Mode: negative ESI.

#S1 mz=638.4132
intense [>25%]: 638.417 [C32H56N5O8- precursor],427.220 [C19H31N4O7-],88.040 [C3H6NO2-]
Call: C32H56N5O8-; most likely C32H57N5O8 as [M-H]-. No structure assigned. A better scan would help confirm this. Confidence 0.87.

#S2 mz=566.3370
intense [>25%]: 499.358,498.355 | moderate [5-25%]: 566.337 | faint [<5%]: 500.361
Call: Ion formula probably C27H51NO9P-. The selected precursor is its M+2 isotope peak.

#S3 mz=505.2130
intense [>25%]: 505.213 [C32H29N2O4- precursor],409.156 [C26H21N2O3-],340.085 [C21H12N2O3-•],311.083 [C20H11N2O2-],280.236 | moderate [5-25%]: 339.077 [C21H11N2O3-],312.090,279.233,267.093 [C19H11N2-],255.093 [C18H11N2-],196.040,156.045 [C10H6NO-],155.038 | faint [<5%]: 180.082 [C13H10N-],146.061 [C9H8NO-],78.959
Call: [M-H]- of C32H30N2O4; best candidate, uncertain: Asterriquinone, C=CC(C)(C)n1cc(C2=C(O)C(=O)C(c3cn(C(C)(C)C=C)c4ccccc34)=C(O)C2=O)c2ccccc21. Likely class: Indoles and derivatives. Confidence 0.55.
Chance of each structure for C32H30N2O4 [M-H]-: Asterriquinone, C=CC(C)(C)n1cc(C2=C(O)C(=O)C(c3cn(C(C)(C)C=C)c4ccccc34)=C(O)C2=O)c2ccccc21: 55%; C=CC(C)(C)n1cc(C2=C(O)C(=O)C(c3cc4ccccc4n3C(C)(C)C=C)=C(O)C2=O)c2ccccc21: 6%; C=CC(C)(C)c1[nH]c2ccccc2c1C1=C(O)C(=O)C(c2cn(C(C)(C)C=C)c3ccccc23)=C(O)C1=O (in silico): 5%; other: 34%

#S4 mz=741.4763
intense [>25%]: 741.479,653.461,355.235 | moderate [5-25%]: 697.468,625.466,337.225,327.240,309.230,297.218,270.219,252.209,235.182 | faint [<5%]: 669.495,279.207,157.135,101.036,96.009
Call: Tentative formulas, best first: C36H65N6O10- 0.66. The first would be C36H66N6O10 as [M-H]-. Under C36H65N6O10-: fragment formulas: 653.461 C33H61N6O7-, 355.235 C17H31N4O4-, 337.225 C17H29N4O3-, 327.240 C16H31N4O3-, 309.230 C16H29N4O2-, 297.218 C16H29N2O3-, 279.207 C16H27N2O2-, 270.219 C14H28N3O2-, 252.209 C14H26N3O-, 235.182 C14H23N2O-, 157.135 C8H17N2O-, 101.036 C3H5N2O2-, 96.009 C4H2NO2-. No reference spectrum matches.

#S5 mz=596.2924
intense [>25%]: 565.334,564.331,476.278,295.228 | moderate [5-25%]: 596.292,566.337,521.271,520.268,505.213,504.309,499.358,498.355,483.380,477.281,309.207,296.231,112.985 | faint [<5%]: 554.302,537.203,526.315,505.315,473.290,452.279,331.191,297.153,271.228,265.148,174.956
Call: Ion formula C27H48O12P-; adduct and structure open. The selected precursor is its M+1 isotope peak.

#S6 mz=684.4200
intense [>25%]: 638.415 [C32H56N5O8-],341.219,61.988
Call: Ion formula C33H58N5O10-; adduct and structure open. Confidence 0.95.

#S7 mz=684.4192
intense [>25%]: 638.413 [C32H56N5O8-],61.988
Call: Ion formula C33H58N5O10-; adduct and structure open. A better scan would help confirm this. Confidence 0.98.

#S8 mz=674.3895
intense [>25%]: 674.390 [C32H57ClN5O8- precursor],638.414 [C32H56N5O8-] | moderate [5-25%]: 639.416
Call: C32H57ClN5O8-; most likely C32H57N5O8 as [M+Cl]-. No structure assigned. A better scan would help confirm this. Confidence 0.92.
